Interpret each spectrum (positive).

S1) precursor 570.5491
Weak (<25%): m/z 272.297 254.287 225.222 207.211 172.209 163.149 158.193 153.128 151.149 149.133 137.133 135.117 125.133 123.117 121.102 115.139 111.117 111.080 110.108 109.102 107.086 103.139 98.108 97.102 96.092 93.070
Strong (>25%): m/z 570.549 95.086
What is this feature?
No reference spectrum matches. Formula: undetermined. Small ions: 163.149 C12H19+, 153.128 C10H17O+, 151.149 C11H19+, 149.133 C11H17+, 137.133 C10H17+, 135.117 C10H15+, 125.133 C9H17+, 123.117 C9H15+, 121.102 C9H13+, 111.117 C8H15+, 109.102 C8H13+, 107.086 C8H11+, 97.102 C7H13+, 95.086 C7H11+, 93.070 C7H9+. It comes off at 978 s.

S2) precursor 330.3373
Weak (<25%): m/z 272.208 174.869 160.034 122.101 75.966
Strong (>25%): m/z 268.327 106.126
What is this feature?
Ion formula probably C20H44NO2+. Much of the strong signal is not assigned to this ion. It comes off at 986 s.

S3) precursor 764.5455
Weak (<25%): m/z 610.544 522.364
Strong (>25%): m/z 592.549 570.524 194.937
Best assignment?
Ion formula probably C40H79NO10P+. It comes off at 972 s.

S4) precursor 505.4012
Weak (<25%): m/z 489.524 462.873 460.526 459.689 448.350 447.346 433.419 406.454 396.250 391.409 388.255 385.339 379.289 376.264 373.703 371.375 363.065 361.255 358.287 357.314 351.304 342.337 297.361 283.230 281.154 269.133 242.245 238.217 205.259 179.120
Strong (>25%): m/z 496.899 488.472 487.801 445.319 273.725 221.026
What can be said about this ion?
Ion formula probably C30H53N2O4+. A better scan would help confirm this. Much of the strong signal is not assigned to this ion. It comes off at 973 s.

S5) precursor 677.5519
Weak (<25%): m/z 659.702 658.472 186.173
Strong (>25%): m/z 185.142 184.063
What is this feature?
Ion formula probably C45H73O4+. A better scan would help confirm this. Much of the strong signal is not assigned to this ion. It comes off at 971 s.

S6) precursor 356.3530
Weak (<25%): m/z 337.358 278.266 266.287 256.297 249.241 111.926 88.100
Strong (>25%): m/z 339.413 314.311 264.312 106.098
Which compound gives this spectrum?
The ion is C22H46NO2+. Much of the strong signal is not assigned to this ion. It comes off at 985 s.

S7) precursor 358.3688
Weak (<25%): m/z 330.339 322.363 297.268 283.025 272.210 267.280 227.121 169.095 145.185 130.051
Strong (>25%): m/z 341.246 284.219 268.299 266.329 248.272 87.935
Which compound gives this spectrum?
The ion is C22H48NO2+. It comes off at 972 s.

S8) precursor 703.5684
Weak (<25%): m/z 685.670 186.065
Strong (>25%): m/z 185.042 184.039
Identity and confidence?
Ion formula probably C47H75O4+. A better scan would help confirm this. Much of the strong signal is not assigned to this ion. It comes off at 991 s.

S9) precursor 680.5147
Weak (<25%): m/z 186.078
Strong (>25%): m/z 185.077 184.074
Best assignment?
Ion formula probably C36H73NO8P+. What was isolated is the M+2 isotope of that ion. Estimated probability 0.55. It comes off at 974 s.

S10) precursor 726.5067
Weak (<25%): m/z 726.506 [C38H74NNaO8P+ (precursor)] 667.433 [C35H65NaO8P+ (loss of C3H9N)]
Strong (>25%): m/z 543.440 [C33H60NaO4+] 521.458 [C33H61O4+] 146.982 [C2H5NaO4P+]
Annotation?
Likely formula C38H74NO8P ([M+Na]+, ion C38H74NNaO8P+). Estimated probability 0.87. It comes off at 983 s.

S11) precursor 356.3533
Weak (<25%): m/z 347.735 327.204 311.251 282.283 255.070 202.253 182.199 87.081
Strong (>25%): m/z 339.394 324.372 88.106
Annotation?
Ion formula probably C22H46NO2+. Much of the strong signal is not assigned to this ion. It comes off at 977 s.

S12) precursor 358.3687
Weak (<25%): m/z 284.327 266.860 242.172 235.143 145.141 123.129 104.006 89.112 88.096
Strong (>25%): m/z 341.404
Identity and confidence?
Ion formula probably C22H48NO2+. It comes off at 981 s.

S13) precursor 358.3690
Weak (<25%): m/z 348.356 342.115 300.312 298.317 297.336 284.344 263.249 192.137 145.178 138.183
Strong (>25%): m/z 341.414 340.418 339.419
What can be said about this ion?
Ion formula probably C22H48NO2+. It comes off at 990 s.

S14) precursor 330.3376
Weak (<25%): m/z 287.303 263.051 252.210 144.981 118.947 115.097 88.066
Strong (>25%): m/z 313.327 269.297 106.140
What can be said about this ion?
Ion formula probably C20H44NO2+. Much of the strong signal is not assigned to this ion. It comes off at 977 s.

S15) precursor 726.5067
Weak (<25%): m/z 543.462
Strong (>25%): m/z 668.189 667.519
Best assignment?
Ion formula probably C38H74NNaO8P+. A better scan would help confirm this. It comes off at 983 s.

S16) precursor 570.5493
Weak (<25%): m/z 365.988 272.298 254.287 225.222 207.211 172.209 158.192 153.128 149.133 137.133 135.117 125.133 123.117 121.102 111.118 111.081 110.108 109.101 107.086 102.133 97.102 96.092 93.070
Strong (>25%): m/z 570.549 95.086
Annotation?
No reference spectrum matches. Formula: undetermined. Small ions: 153.128 C10H17O+, 149.133 C11H17+, 137.133 C10H17+, 135.117 C10H15+, 125.133 C9H17+, 123.117 C9H15+, 121.102 C9H13+, 111.118 C8H15+, 111.081 C7H11O+, 109.101 C8H13+, 107.086 C8H11+, 97.102 C7H13+, 95.086 C7H11+, 93.070 C7H9+. It comes off at 988 s.

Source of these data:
Organism or sample type: Homo sapiens
Acquired on: LTQ Orbitrap Velos
Preparation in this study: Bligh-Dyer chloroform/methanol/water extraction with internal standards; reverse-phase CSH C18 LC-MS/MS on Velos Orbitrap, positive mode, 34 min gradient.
This injection: time: 48 h; strain: HEK293T; material: cells; treatment: viral protein orf9c plasmid
Study: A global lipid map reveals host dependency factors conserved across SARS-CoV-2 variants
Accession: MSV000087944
